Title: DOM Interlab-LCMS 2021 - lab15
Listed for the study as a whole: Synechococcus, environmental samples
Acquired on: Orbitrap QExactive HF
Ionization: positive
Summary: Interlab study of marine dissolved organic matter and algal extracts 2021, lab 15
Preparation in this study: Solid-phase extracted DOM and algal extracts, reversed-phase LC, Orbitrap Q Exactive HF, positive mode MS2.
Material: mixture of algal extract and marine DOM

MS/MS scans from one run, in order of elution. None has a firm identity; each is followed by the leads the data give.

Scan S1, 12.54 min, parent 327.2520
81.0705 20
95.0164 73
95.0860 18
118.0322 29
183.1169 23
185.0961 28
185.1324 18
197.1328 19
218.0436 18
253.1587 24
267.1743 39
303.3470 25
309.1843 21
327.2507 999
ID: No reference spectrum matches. Formula: undetermined. By mass alone: 95.0860 C7H11+, 81.0705 C6H9+.

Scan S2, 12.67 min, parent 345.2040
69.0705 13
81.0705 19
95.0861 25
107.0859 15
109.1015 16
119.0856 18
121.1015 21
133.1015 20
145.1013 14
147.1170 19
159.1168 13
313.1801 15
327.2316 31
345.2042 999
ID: Composition C19H30NaO4+; not identified further. Another ion of the same compound would help confirm this.
Assigned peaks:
  69.0705 C5H9+
  81.0705 C6H9+
  95.0861 C7H11+
  107.0859 C8H11+
  109.1015 C8H13+
  119.0856 C9H11+
  121.1015 C9H13+
  133.1015 C10H13+
  145.1013 C11H13+
  147.1170 C11H15+ (C8H15NaO4 lost)
  159.1168 C12H15+ (C7H15NaO4 lost)
  345.2042 C19H30NaO4+ precursor

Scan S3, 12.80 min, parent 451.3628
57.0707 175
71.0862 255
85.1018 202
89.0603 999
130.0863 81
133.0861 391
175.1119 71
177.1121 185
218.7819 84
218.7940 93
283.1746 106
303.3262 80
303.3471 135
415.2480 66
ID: Likely formula C24H50O7 ([M+H]+, ion C24H51O7+). Likely class: Organooxygen compounds.
Assigned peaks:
  57.0707 C4H9+
  71.0862 C5H11+
  85.1018 C6H13+
  175.1119 C12H15O+
Possible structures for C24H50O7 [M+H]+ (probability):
  Hexaethylene glycol monododecyl ether, CCCCCCCCCCCCOCCOCCOCCOCCOCCOCCO 0.55
  other 0.45

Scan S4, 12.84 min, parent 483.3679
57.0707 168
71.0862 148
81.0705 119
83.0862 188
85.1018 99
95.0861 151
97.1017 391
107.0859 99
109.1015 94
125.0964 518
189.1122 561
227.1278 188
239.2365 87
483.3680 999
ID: Ion formula probably C28H51O6+. Another ion of the same compound would help confirm this.
Assigned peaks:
  57.0707 C4H9+
  71.0862 C5H11+
  81.0705 C6H9+
  83.0862 C6H11+
  85.1018 C6H13+
  95.0861 C7H11+
  97.1017 C7H13+
  107.0859 C8H11+
  109.1015 C8H13+
  125.0964 C8H13O+
  189.1122 C9H17O4+
  227.1278 C12H19O4+
  483.3680 C28H51O6+ precursor

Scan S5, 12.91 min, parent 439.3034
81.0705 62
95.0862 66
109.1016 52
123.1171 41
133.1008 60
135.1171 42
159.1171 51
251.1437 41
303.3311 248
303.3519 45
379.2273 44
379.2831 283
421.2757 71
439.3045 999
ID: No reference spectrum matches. Formula: undetermined. Losses from the precursor: C2H4O2 to 379.2831. By mass alone: 159.1171 C12H15+, 135.1171 C10H15+, 123.1171 C9H15+, 109.1016 C8H13+, 95.0862 C7H11+, 81.0705 C6H9+.

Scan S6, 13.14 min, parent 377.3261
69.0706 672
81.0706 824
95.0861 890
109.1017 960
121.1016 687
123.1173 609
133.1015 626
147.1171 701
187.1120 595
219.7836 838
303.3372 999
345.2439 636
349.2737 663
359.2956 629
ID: Ion formula probably C21H45O5+.
Assigned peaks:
  69.0706 C5H9+
  81.0706 C6H9+
  95.0861 C7H11+
  109.1017 C8H13+
  121.1016 C9H13+
  123.1173 C9H15+
  133.1015 C10H13+
  147.1171 C11H15+

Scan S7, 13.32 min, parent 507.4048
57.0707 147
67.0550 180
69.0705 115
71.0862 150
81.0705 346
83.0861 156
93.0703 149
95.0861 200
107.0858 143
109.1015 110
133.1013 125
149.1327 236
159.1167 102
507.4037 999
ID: Ion formula probably C31H55O5+.
Assigned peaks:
  57.0707 C4H9+
  67.0550 C5H7+
  69.0705 C5H9+
  71.0862 C5H11+
  81.0705 C6H9+
  83.0861 C6H11+
  93.0703 C7H9+
  95.0861 C7H11+
  107.0858 C8H11+
  109.1015 C8H13+
  133.1013 C10H13+
  149.1327 C11H17+
  159.1167 C12H15+
  507.4037 C31H55O5+ precursor

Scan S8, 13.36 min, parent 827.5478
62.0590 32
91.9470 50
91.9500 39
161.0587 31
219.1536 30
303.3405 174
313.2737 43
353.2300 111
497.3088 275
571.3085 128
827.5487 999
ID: Ion formula probably C43H80NaO13+.
Assigned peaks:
  161.0587 C8H10NaO2+
  313.2737 C19H37O3+
  353.2300 C18H34NaO5+
  497.3088 C25H46NaO8+
  571.3085 C27H48NaO11+
  827.5487 C43H80NaO13+ precursor

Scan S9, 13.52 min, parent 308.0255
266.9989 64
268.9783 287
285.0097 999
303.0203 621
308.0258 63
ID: Likely siloxane background ion.

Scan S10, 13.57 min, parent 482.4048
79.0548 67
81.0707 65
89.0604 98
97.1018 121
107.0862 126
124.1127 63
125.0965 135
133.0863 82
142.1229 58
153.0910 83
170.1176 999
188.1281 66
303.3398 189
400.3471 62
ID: Ion formula probably C25H56NO7+. This spectrum alone may not be enough to confirm it.
Assigned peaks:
  79.0548 C6H7+
  81.0707 C6H9+
  97.1018 C7H13+
  107.0862 C8H11+
  125.0965 C8H13O+
  153.0910 C9H13O2+
  170.1176 C9H16NO2+
  188.1281 C9H18NO3+

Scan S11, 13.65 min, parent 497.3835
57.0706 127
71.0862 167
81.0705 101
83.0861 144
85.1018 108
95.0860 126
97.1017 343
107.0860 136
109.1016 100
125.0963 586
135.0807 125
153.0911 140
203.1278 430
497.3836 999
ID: Ion formula probably C29H53O6+.
Assigned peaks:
  57.0706 C4H9+
  71.0862 C5H11+
  81.0705 C6H9+
  83.0861 C6H11+
  85.1018 C6H13+
  95.0860 C7H11+
  97.1017 C7H13+
  107.0860 C8H11+
  109.1016 C8H13+
  125.0963 C8H13O+
  135.0807 C9H11O+
  153.0911 C9H13O2+
  203.1278 C10H19O4+
  497.3836 C29H53O6+ precursor

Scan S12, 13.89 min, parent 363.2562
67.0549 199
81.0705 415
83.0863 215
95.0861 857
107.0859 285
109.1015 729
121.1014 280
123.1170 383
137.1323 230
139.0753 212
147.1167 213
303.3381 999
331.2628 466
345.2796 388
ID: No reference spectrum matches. Formula: undetermined. By mass alone: 147.1167 C11H15+, 137.1323 C10H17+, 123.1170 C9H15+, 121.1014 C9H13+, 109.1015 C8H13+, 107.0859 C8H11+, 95.0861 C7H11+, 83.0863 C6H11+, 81.0705 C6H9+, 67.0549 C5H7+.

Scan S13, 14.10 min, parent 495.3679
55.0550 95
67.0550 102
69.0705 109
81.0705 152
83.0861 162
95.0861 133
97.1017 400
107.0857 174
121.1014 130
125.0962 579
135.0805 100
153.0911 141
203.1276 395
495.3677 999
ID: Ion formula probably C29H51O6+.
Assigned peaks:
  55.0550 C4H7+
  67.0550 C5H7+
  69.0705 C5H9+
  81.0705 C6H9+
  83.0861 C6H11+
  95.0861 C7H11+
  97.1017 C7H13+
  107.0857 C8H11+
  121.1014 C9H13+
  125.0962 C8H13O+
  135.0805 C9H11O+
  153.0911 C9H13O2+
  203.1276 C10H19O4+
  495.3677 C29H51O6+ precursor

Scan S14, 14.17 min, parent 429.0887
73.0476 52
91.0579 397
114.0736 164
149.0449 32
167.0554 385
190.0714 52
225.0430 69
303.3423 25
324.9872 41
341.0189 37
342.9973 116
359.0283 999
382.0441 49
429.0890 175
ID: Likely siloxane background ion.

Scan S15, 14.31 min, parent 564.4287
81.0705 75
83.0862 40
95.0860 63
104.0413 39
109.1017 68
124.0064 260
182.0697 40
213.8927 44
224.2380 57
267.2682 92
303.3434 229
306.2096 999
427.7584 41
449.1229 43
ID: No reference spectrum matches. Tentative formulas, best first: C30H62NO6S+, score 0.73. Assuming C30H62NO6S+: fragment formulas: 306.2096 C15H32NO3S+, 267.2682 C18H35O+, 224.2380 C15H30N+, 124.0064 C2H6NO3S+, 109.1017 C8H13+, 95.0860 C7H11+, 83.0862 C6H11+, 81.0705 C6H9+.

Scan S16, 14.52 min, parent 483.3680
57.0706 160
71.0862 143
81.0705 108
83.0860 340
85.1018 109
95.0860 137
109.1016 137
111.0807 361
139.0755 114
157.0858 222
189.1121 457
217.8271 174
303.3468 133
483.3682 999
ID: Ion formula probably C28H51O6+.
Assigned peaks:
  57.0706 C4H9+
  71.0862 C5H11+
  81.0705 C6H9+
  83.0860 C6H11+
  85.1018 C6H13+
  95.0860 C7H11+
  109.1016 C8H13+
  111.0807 C7H11O+
  139.0755 C8H11O2+
  157.0858 C8H13O3+
  189.1121 C9H17O4+
  483.3682 C28H51O6+ precursor

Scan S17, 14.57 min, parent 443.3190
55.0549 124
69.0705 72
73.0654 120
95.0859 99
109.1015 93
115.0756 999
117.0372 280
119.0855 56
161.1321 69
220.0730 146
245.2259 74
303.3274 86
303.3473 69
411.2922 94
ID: Ion formula probably C25H47O4S+.
Assigned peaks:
  55.0549 C4H7+
  69.0705 C5H9+
  73.0654 C4H9O+
  95.0859 C7H11+
  109.1015 C8H13+
  115.0756 C6H11O2+
  117.0372 C5H9OS+
  119.0855 C9H11+
  161.1321 C12H17+

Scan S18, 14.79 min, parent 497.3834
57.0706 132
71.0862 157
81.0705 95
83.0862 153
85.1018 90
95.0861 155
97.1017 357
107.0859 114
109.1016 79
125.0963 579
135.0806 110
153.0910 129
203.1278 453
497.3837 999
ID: Ion formula probably C29H53O6+.
Assigned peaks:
  57.0706 C4H9+
  71.0862 C5H11+
  81.0705 C6H9+
  83.0862 C6H11+
  85.1018 C6H13+
  95.0861 C7H11+
  97.1017 C7H13+
  107.0859 C8H11+
  109.1016 C8H13+
  125.0963 C8H13O+
  135.0806 C9H11O+
  153.0910 C9H13O2+
  203.1278 C10H19O4+
  497.3837 C29H53O6+ precursor

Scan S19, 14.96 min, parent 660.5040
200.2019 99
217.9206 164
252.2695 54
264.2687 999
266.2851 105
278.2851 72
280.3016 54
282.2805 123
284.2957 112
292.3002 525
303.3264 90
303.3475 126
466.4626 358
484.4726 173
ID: Ion formula probably C36H70NO9+. Likely class: Sphingolipids.
Assigned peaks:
  200.2019 C12H26NO+
  252.2695 C17H34N+
  264.2687 C18H34N+
  266.2851 C18H36N+
  278.2851 C19H36N+
  280.3016 C19H38N+
  282.2805 C18H36NO+
  284.2957 C18H38NO+
  292.3002 C20H38N+
  466.4626 C30H60NO2+ (C6H10O7 lost)
  484.4726 C30H62NO3+ (C6H8O6 lost)

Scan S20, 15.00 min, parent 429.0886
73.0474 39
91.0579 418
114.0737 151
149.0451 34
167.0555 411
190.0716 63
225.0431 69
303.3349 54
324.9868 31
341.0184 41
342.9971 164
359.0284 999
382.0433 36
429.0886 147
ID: Likely siloxane background ion.

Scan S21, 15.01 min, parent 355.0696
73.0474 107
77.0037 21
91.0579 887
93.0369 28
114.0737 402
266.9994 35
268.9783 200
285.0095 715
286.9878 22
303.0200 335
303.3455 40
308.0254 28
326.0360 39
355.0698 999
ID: Likely siloxane background ion.

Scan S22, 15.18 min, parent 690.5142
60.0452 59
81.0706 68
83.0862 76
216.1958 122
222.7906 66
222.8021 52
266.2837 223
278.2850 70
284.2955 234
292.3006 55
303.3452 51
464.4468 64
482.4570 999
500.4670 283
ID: Likely the lipid HexCer 31:1;O4 (C37H71NO10, [M+H]+).
Assigned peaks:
  60.0452 C2H6NO+
  81.0706 C6H9+
  83.0862 C6H11+
  216.1958 C12H26NO2+
  278.2850 C19H36N+
  284.2955 C18H38NO+
  292.3006 C20H38N+
  464.4468 C30H58NO2+
  482.4570 C30H60NO3+
  500.4670 C30H62NO4+ (C7H10O6 lost)

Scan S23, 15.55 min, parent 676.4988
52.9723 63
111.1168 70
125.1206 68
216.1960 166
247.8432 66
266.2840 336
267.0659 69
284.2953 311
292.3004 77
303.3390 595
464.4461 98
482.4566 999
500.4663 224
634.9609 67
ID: Likely formula C36H69NO10 ([M+H]+, ion C36H70NO10+).
Assigned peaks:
  111.1168 C8H15+
  216.1960 C12H26NO2+
  266.2840 C18H36N+
  284.2953 C18H38NO+
  292.3004 C20H38N+
  464.4461 C30H58NO2+
  482.4566 C30H60NO3+ (C6H10O7 lost)
Possible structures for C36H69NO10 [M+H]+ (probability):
  CCCCCCCCCCCCCCCC(O)C(COC1OC(C(=O)O)C(O)C(O)C1O)NC(=O)C(O)CCCCCCCCCC (in silico) 0.19
  other 0.81

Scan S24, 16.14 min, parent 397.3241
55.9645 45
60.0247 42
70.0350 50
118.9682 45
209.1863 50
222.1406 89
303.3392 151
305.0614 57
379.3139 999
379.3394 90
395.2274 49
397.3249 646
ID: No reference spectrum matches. Tentative formulas, best first: C23H45N2OS+, score 0.14. Losses from the precursor: H2O to 379.3139.

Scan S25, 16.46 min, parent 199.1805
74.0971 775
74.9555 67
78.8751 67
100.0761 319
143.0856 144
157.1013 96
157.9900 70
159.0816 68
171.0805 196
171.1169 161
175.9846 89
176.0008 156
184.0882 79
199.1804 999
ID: Likely formula C11H22N2O ([M+H]+, ion C11H23N2O+). Likely class: Organic carbonic acids and derivatives.
Assigned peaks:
  74.0971 C4H12N+ (C7H11NO lost)
  100.0761 C5H10NO+ (C6H13N lost)
  199.1804 C11H23N2O+ precursor
